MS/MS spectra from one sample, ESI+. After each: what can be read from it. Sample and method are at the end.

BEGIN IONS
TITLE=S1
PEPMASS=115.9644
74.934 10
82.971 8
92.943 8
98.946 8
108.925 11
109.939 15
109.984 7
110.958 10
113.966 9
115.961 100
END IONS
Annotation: Reads as inorganic or metal-containing ion. This scan alone may not settle the call. Retention time: 10.0 min.

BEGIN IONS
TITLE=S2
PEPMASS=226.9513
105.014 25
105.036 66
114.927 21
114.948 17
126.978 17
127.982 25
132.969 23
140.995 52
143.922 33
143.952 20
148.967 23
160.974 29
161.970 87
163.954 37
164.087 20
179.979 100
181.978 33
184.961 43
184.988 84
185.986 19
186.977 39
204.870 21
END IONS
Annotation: Reads as inorganic or metal-containing ion. This scan alone may not settle the call. Retention time: 10.0 min.

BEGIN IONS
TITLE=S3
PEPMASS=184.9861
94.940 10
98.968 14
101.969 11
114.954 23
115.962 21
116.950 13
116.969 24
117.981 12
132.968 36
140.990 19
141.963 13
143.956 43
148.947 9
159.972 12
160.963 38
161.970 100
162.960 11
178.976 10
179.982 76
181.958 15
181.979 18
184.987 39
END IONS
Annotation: Reads as inorganic or metal-containing ion. This scan alone may not settle the call. Retention time: 10.0 min.

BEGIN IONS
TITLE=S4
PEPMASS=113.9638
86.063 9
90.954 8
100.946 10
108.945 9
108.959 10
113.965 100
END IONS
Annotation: Reads as iron adduct ion (FeC2H4NO+). This scan alone may not settle the call. Retention time: 10.0 min.

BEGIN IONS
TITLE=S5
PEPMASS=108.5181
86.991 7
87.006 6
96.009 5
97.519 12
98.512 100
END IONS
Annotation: Reads as inorganic or metal-containing ion. This scan alone may not settle the call. Retention time: 10.0 min.

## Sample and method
Source: Homo sapiens
Acquired on: maXis
Preparation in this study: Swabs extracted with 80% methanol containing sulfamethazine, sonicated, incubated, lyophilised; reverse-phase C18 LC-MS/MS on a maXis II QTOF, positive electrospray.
Material: skin swab
Treatment: decomposition of donor body outdoors
Clinical group: deceased
Method: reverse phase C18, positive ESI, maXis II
Extract: 80% methanol
Study: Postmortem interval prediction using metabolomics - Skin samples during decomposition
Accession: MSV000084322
